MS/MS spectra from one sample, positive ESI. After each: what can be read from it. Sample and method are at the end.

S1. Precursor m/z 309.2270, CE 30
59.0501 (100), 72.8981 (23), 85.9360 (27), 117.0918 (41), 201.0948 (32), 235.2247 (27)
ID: [M+H]+ of C15H32O6, probably PPG (5), CC(O)COC(C)COC(C)COC(C)COC(C)CO. Class: Organooxygen compounds. Confidence 0.72. The spectrum may be mixed. Eluted at 1.2 min.
Assigned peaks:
117.0918: C6H13O2+
59.0501: C3H7O+
Chance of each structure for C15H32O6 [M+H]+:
PPG (5), CC(O)COC(C)COC(C)COC(C)COC(C)CO (72%)
CC(O)COC(C)COCC(C)OCC(C)OCC(C)O (6%)
none of these (22%)

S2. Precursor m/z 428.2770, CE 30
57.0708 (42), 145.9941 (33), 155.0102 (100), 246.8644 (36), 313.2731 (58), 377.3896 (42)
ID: Best ion formula, uncertain: C19H43NO7P+. Eluted at 1.2 min.

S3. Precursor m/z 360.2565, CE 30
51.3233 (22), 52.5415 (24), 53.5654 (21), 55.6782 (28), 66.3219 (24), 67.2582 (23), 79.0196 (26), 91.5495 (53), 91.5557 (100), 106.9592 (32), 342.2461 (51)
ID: The ion is C19H38NO3S+. A better scan would help confirm this. Much of the strong signal is not assigned to this ion. Eluted at 1.2 min.

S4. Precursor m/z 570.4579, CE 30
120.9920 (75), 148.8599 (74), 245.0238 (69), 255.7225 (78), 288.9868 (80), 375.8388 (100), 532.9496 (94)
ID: The ion is C29H64NO9+. A better scan would help confirm this. Much of the strong signal is not assigned to this ion. Eluted at 1.2 min.

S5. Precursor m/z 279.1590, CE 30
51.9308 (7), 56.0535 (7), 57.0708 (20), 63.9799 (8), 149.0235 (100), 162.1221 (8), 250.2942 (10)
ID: [M+H]+ of C16H22O4; a weak lead is Dibutyl phthalate, CCCCOC(=O)c1ccccc1C(=O)OCCCC or something close to it. Class: Benzene and substituted derivatives. Confidence 0.54. Eluted at 1.2 min.
Assigned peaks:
149.0235: C8H5O3+
57.0708: C4H9+
Chance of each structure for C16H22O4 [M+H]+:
Dibutyl phthalate, CCCCOC(=O)c1ccccc1C(=O)OCCCC (49%)
Diisobutyl phthalate, CC(C)COC(=O)c1ccccc1C(=O)OCC(C)C (18%)
MEHP, CCCCC(CC)COC(=O)c1ccccc1C(=O)O (5%)
2-Methyl butyl propyl phthalate, CCCOC(=O)c1ccccc1C(=O)OCC(C)CC (3%)
none of these (25%)

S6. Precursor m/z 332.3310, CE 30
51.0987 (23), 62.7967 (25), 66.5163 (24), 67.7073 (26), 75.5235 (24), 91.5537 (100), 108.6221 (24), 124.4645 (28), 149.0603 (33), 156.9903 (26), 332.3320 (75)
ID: The ion is C23H42N+. A better scan would help confirm this. Much of the strong signal is not assigned to this ion. Eluted at 1.2 min.

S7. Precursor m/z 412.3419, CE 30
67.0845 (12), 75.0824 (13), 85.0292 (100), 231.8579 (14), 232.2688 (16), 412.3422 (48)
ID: Best ion formula, uncertain: C24H46NO4+. Class: Fatty Acyls. Confidence 0.81. Eluted at 1.2 min.
Assigned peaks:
412.3422: C24H46NO4+ (precursor)
85.0292: C4H5O2+

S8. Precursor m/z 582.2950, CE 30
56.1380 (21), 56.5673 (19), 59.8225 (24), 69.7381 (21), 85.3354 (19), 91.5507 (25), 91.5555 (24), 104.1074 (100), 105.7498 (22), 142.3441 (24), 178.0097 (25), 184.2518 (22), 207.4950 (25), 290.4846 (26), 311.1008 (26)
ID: Best ion formula, uncertain: C28H50KNO7P+. This ion alone may not settle the call. Much of the strong signal is not assigned to this ion. Eluted at 1.2 min.

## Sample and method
Source: Homo sapiens
Mass spectrometer: Thermo Q Exactive Orbitrap
Method: reversed-phase C18, positive mode
Extract: methanol
Clinical group: healthy control
Material: whole blood
Sample: disease state: Healthy control; chromatography: Reversed phase; Phenomenex Kinetex C18 (30 x 2.1mm,1.7um)
Project: Untargeted lipidomics characterization of blood samples from patients with maple syrup urine disease (MSUD) in comparison to healthy controls
